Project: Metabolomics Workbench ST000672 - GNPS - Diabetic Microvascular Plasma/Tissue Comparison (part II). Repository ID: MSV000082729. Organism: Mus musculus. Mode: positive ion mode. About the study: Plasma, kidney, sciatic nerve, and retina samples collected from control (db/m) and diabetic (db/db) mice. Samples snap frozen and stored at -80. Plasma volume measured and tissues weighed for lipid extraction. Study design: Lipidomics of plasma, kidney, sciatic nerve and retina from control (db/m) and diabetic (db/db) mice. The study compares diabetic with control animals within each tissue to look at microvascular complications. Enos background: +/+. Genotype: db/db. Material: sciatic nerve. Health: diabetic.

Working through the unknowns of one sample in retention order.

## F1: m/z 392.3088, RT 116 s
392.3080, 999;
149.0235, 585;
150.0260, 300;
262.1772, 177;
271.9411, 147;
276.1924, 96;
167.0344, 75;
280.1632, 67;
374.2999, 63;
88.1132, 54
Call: Losses from the precursor: H2O to 374.2999. Fragments with one fitting formula: 88.1132 C5H14N+.

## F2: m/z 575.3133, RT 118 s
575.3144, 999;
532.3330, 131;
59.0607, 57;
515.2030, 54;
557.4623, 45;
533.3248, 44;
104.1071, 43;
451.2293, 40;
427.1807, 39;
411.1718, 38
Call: Fragments with one fitting formula: 104.1071 C5H14NO+, 59.0607 C2H7N2+. Often a marker: 104.1071 (choline); isomers are possible.

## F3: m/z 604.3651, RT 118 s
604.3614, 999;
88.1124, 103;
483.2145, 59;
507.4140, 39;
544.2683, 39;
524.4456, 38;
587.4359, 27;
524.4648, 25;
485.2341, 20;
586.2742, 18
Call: Fragments with one fitting formula: 88.1124 C5H14N+.

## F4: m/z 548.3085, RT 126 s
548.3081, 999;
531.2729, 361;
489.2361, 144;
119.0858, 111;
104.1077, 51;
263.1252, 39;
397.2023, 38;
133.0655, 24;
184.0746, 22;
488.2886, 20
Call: Losses from the precursor: C3H9N to 489.2361. Fragments with one fitting formula: 119.0858 C9H11+, 104.1077 C5H14NO+.

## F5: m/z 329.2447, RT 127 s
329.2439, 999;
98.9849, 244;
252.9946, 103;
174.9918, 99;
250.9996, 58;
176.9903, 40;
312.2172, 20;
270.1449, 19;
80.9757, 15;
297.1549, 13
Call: Best ion formula, uncertain: C20H34NaO2+. This ion alone may not settle the call.

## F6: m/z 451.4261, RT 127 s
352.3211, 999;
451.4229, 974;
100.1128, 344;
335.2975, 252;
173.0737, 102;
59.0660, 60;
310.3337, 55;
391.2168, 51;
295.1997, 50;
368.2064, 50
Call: Fragments with one fitting formula: 100.1128 C6H14N+. Tentative formulas, best first: C28H55N2O2+ (score 0.12, explains 34%).

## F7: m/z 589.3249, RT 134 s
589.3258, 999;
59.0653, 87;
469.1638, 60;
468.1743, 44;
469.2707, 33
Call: Best ion formula, uncertain: C35H45N2O6+. This ion alone may not settle the call.

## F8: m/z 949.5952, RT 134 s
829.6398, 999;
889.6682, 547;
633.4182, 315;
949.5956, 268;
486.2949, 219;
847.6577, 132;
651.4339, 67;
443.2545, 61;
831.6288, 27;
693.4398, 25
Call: Probably LPE O-18:2, C23H46NO6P, as [2M+Na]+. This ion alone may not settle the call.
